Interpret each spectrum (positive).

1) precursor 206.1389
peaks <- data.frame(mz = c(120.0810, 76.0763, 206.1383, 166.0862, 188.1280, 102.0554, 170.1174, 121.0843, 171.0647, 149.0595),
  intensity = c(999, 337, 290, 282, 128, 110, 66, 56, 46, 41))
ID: Likely Dexpanthenol, CC(C)(CO)C(O)C(=O)NCCCO (C9H19NO4, [M+H]+). (p = 0.73). Retention time: 0.6 min.
Structure candidates for C9H19NO4 [M+H]+, most likely first: Dexpanthenol, CC(C)(CO)C(O)C(=O)NCCCO (73%); not listed (27%)
Annotated peaks: 206.1383 C9H20NO4+ precursor; 188.1280 C9H18NO3+ (loss of H2O); 170.1174 C9H16NO2+ (loss of 2 H2O); 120.0810 C8H10N+ (loss of CH10O4); 102.0554 C4H8NO2+; 76.0763 C3H10NO+

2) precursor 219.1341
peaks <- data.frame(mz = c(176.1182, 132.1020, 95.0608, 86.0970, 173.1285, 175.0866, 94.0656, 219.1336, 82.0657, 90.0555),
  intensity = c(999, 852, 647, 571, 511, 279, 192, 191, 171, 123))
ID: Composition C9H19N2O4+; not identified further. Class: Carboxylic acids and derivatives. (p = 1.00). Retention time: 0.6 min.
Annotated peaks: 219.1336 C9H19N2O4+ precursor; 173.1285 C8H17N2O2+ (loss of CH2O2); 132.1020 C6H14NO2+ (loss of C3H5NO2); 95.0608 C5H7N2+; 94.0656 C6H8N+; 90.0555 C3H8NO2+; 86.0970 C5H12N+; 82.0657 C5H8N+

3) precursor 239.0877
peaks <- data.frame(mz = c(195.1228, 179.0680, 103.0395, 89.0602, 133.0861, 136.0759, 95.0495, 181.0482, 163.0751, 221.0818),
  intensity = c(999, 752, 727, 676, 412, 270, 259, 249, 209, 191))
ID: Neutral losses: C2H4O2 to 179.0680. By mass alone: 133.0861 C6H13O3+, 103.0395 C4H7O3+, 95.0495 C6H7O+, 89.0602 C4H9O2+. Retention time: 0.7 min.

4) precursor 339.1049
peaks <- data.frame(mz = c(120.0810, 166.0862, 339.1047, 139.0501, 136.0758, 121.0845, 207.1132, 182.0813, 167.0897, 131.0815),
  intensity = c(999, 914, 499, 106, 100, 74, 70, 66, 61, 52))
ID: By mass alone: 139.0501 C6H7N2O2+, 136.0758 C8H10NO+, 131.0815 C5H11N2O2+, 120.0810 C8H10N+. Retention time: 0.6 min.

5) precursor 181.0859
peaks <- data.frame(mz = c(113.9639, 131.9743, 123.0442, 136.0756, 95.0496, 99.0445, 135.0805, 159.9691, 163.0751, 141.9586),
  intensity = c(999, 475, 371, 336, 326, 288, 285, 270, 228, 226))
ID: Tentative composition C10H13O3+. Retention time: 0.8 min.

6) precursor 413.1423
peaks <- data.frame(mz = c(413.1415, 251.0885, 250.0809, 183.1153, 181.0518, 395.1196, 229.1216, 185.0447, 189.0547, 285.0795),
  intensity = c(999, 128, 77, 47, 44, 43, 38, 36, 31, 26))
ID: Likely formula C17H26O10 ([M+Na]+, ion C17H26NaO10+). (p = 0.79). Retention time: 0.9 min.
Structure candidates for C17H26O10 [M+Na]+, most likely first: COc1cc(CC(O)CO)cc(OC)c1OC1OC(CO)C(O)C(O)C1O (50%); not listed (50%)
Annotated peaks: 413.1415 C17H26NaO10+ precursor; 251.0885 C11H16NaO5+; 250.0809 C11H15NaO5+•; 229.1216 C15H17O2+; 189.0547 C11H9O3+; 185.0447 C8H9O5+

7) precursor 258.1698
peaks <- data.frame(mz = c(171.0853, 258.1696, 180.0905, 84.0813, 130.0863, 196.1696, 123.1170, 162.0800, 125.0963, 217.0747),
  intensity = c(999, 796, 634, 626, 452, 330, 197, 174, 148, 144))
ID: Tentative composition C13H24NO4+. Retention time: 0.9 min.

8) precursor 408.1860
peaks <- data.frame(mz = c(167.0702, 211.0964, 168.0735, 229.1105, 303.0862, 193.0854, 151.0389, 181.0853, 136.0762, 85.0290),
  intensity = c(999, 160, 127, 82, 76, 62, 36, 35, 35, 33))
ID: Tentatively COc1cc(CC(O)CO)cc(OC)c1OC1OC(CO)C(O)C(O)C1O or a related isomer (C17H26O10, [M+NH4]+). (p = 0.53). Retention time: 0.9 min.
Structure candidates for C17H26O10 [M+NH4]+, most likely first: COc1cc(CC(O)CO)cc(OC)c1OC1OC(CO)C(O)C(O)C1O (53%); Todatriol glucoside, COc1cc(CC(O)COC2OC(CO)C(O)C(O)C2O)cc(O)c1OC (10%); COc1cc(CC(O)COC2OC(CO)C(O)C(O)C2O)cc(OC)c1O (6%); not listed (31%)
Annotated peaks: 211.0964 C11H15O4+; 193.0854 C11H13O3+; 167.0702 C9H11O3+

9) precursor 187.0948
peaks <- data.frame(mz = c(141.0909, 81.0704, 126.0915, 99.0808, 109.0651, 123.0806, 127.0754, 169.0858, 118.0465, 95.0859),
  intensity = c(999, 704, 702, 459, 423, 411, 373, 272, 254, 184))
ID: By mass alone: 127.0754 C7H11O2+, 109.0651 C7H9O+. Retention time: 0.9 min.

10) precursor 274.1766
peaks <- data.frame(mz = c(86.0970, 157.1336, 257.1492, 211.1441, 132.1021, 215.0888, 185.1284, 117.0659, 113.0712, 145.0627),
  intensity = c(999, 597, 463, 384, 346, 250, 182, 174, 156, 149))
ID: Tentative composition C12H24N3O4+. (p = 0.61). Retention time: 0.7 min.
Structure candidates for C12H23N3O4 [M+H]+, most likely first: Ala-Ile-Ala, CCC(C)C(NC(=O)C(C)N)C(=O)NC(C)C(=O)O (6%); Ala-Leu-Ala, CC(C)CC(NC(=O)C(C)N)C(=O)NC(C)C(=O)O (3%); Leu-Ala-Ala, CC(C)CC(N)C(=O)NC(C)C(=O)NC(C)C(=O)O (3%); Ile-Ala-Ala, CCC(C)C(N)C(=O)NC(C)C(=O)NC(C)C(=O)O (3%); not listed (85%)
Annotated peaks: 257.1492 C12H21N2O4+ (loss of NH3); 211.1441 C11H19N2O2+ (loss of CH5NO2); 185.1284 C9H17N2O2+ (loss of C3H7NO2); 157.1336 C8H17N2O+; 145.0627 C8H7N3+•; 132.1021 C6H14NO2+; 117.0659 C4H9N2O2+; 113.0712 C5H9N2O+; 86.0970 C5H12N+

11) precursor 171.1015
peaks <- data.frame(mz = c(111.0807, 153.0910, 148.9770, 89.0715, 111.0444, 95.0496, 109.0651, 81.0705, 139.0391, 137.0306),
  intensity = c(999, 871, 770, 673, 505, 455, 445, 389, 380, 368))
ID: Neutral losses: H2O to 153.0910, C2H4O2 to 111.0807. By mass alone: 111.0807 C7H11O+, 111.0444 C6H7O2+, 109.0651 C7H9O+, 95.0496 C6H7O+, 81.0705 C6H9+. Retention time: 0.7 min.

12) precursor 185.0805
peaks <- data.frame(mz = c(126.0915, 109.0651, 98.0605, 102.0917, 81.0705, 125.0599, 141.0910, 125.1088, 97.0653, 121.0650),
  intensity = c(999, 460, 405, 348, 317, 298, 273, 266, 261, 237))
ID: Likely formula C9H12O4 ([M+H]+, ion C9H13O4+). (p = 0.78). Retention time: 0.7 min.
Structure candidates for C9H12O4 [M+H]+, most likely first: Vanylglycol, COc1cc(C(O)CO)ccc1O (15%); not listed (85%)
Annotated peaks: 141.0910 C8H13O2+ (loss of CO2); 125.0599 C7H9O2+ (loss of C2H4O2); 121.0650 C8H9O+ (loss of CH2O2 + H2O); 109.0651 C7H9O+ (loss of C2H4O3); 97.0653 C6H9O+ (loss of C3H4O3); 81.0705 C6H9+

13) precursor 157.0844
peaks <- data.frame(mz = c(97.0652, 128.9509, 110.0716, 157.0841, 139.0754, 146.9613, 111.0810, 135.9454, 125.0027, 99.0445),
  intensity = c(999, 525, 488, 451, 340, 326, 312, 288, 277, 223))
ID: By mass alone: 99.0445 C5H7O2+, 97.0652 C6H9O+. Retention time: 0.9 min.

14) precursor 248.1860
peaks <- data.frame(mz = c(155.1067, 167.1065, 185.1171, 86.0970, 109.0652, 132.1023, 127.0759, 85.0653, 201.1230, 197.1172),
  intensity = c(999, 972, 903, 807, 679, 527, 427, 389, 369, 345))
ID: Tentative composition C12H26NO4+. (p = 0.78). Retention time: 0.8 min.
Annotated peaks: 185.1171 C10H17O3+ (loss of C2H9NO); 167.1065 C10H15O2+ (loss of C2H11NO2); 155.1067 C9H15O2+ (loss of C3H11NO2); 127.0759 C7H11O2+; 109.0652 C7H9O+; 85.0653 C5H9O+

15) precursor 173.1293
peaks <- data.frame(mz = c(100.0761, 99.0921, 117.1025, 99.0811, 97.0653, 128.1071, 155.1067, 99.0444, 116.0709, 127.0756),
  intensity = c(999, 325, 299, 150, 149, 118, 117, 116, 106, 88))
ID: Tentative composition C8H17N2O2+. Class: Carboxylic acids and derivatives. Possibly formed in the source. (p = 0.81). Retention time: 0.7 min.
Annotated peaks: 128.1071 C7H14NO+ (loss of CH3NO); 127.0756 C7H11O2+ (loss of CH6N2); 117.1025 C5H13N2O+ (loss of C3H4O); 116.0709 C5H10NO2+ (loss of C3H7N); 100.0761 C5H10NO+ (loss of C3H7NO); 99.0921 C5H11N2+ (loss of C3H6O2); 99.0811 C6H11O+ (loss of C2H6N2O); 99.0444 C5H7O2+ (loss of C3H10N2); 97.0653 C6H9O+ (loss of C2H8N2O)

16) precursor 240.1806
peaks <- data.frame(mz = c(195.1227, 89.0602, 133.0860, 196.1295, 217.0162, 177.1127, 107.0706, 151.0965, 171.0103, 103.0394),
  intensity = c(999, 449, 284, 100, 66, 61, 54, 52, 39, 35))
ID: Likely 3,6,9,12-Tetraoxatetradecan-1-ol, CCOCCOCCOCCOCCO (C10H22O5, [M+NH4]+). Class: Organooxygen compounds. (p = 0.71). Retention time: 0.6 min.
Structure candidates for C10H22O5 [M+NH4]+, most likely first: 3,6,9,12-Tetraoxatetradecan-1-ol, CCOCCOCCOCCOCCO (71%); not listed (29%)
Annotated peaks: 195.1227 C8H19O5+ (loss of C2H7N); 177.1127 C8H17O4+ (loss of C2H9NO); 151.0965 C6H15O4+ (loss of C4H11NO); 107.0706 C4H11O3+; 89.0602 C4H9O2+

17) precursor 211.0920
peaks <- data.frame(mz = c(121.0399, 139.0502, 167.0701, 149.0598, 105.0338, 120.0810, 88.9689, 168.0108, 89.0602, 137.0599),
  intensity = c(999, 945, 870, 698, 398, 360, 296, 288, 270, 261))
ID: By mass alone: 120.0810 C8H10N+. Retention time: 0.6 min.

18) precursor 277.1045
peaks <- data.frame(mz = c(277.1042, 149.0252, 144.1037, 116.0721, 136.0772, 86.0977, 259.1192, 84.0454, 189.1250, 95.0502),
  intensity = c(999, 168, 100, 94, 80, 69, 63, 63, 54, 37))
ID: No annotation. Retention time: 0.9 min.

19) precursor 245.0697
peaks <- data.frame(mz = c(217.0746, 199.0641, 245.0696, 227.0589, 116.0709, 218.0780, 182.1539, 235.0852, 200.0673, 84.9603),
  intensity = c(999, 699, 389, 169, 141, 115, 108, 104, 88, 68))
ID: Likely metal adduct ion. This scan alone may not settle the call. (p = 0.83). Retention time: 0.9 min.

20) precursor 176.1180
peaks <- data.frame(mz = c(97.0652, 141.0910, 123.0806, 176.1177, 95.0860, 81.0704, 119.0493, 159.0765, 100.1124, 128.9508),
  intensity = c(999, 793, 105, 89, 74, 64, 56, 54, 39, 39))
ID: Tentative composition C10H14N3+. This scan alone may not settle the call. Some main peaks are unassigned, so the spectrum may be mixed. Retention time: 0.7 min.

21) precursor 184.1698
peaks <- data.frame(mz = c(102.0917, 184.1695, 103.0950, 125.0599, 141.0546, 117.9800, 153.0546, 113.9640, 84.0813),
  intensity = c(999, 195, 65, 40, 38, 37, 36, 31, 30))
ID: Likely formula C11H21NO ([M+H]+, ion C11H22NO+). (p = 0.75). Retention time: 0.6 min.
Annotated peaks: 184.1695 C11H22NO+ precursor; 102.0917 C5H12NO+ (loss of C6H10)

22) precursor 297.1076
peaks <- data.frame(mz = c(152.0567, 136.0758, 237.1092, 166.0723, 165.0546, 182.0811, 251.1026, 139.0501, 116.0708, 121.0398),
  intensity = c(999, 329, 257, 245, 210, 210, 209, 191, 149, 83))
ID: Tentative composition C13H17N2O6+. This scan alone may not settle the call. Retention time: 0.6 min.

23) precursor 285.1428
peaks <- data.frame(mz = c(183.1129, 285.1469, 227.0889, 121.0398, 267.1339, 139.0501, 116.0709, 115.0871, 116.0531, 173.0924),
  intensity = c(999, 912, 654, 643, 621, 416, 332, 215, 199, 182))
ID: By mass alone: 173.0924 C7H13N2O3+, 139.0501 C6H7N2O2+, 116.0709 C5H10NO2+, 115.0871 C5H11N2O+. Retention time: 0.6 min.

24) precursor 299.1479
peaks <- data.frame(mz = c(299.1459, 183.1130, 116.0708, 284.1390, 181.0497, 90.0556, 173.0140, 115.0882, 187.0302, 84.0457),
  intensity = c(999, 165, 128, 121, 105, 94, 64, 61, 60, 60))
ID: By mass alone: 116.0708 C5H10NO2+, 90.0556 C3H8NO2+. Retention time: 0.7 min.

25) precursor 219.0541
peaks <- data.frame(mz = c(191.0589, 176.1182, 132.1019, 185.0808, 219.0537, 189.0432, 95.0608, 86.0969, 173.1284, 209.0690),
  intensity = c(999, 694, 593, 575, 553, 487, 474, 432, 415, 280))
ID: Likely iron adduct ion: FeC5H15N4O2+. This scan alone may not settle the call. (p = 0.87). Retention time: 0.7 min.

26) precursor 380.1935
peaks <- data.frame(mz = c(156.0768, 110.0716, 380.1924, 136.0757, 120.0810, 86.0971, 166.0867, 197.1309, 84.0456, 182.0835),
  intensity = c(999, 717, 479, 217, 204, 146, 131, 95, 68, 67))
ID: Tentative composition C17H26N5O5+. (p = 0.61). Retention time: 0.7 min.
Structure candidates for C17H25N5O5 [M+H]+, most likely first: CCC(C)C(NC(=O)C1CCC(=O)N1)C(=O)NC(Cc1cnc[nH]1)C(=O)O (in silico) (12%); not listed (88%)
Annotated peaks: 380.1924 C17H26N5O5+ precursor; 166.0867 C9H12NO2+; 156.0768 C6H10N3O2+; 136.0757 C8H10NO+; 120.0810 C8H10N+; 110.0716 C5H8N3+; 86.0971 C5H12N+

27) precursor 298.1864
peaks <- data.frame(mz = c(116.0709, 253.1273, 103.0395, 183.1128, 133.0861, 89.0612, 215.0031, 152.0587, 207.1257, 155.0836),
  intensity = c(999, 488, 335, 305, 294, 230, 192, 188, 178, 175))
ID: Composition C12H28NO7+; not identified further. This scan alone may not settle the call. (p = 0.96). Retention time: 0.8 min.
Annotated peaks: 253.1273 C10H21O7+ (loss of C2H7N); 207.1257 C12H17NO2+•; 133.0861 C6H13O3+; 103.0395 C4H7O3+

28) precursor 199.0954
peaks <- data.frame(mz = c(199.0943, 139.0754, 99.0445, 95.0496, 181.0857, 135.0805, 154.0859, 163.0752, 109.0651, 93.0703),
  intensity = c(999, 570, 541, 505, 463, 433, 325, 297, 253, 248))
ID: Neutral losses: H2O to 181.0857, 2 H2O to 163.0752, C2H4O2 to 139.0754. By mass alone: 109.0651 C7H9O+, 99.0445 C5H7O2+, 95.0496 C6H7O+, 93.0703 C7H9+. Retention time: 0.7 min.

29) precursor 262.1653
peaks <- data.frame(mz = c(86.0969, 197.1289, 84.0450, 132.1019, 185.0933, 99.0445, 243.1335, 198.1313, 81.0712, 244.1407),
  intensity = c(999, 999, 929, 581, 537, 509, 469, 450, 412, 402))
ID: Composition C12H24NO5+; not identified further. This scan alone may not settle the call. Some main peaks are unassigned, so the spectrum may be mixed. Retention time: 0.7 min.

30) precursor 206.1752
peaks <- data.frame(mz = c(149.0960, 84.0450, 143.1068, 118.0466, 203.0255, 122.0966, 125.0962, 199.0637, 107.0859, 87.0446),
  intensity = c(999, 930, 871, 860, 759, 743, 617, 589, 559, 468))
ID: Tentative composition C10H24NO3+. Some main peaks are unassigned, so the spectrum may be mixed. Retention time: 0.9 min.

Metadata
Listed for the study as a whole: Homo sapiens, environmental samples
Instrument: Orbitrap (Q-Exactive)
Preparation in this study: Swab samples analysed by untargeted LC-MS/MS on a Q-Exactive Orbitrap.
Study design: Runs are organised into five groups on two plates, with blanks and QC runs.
Material: swab
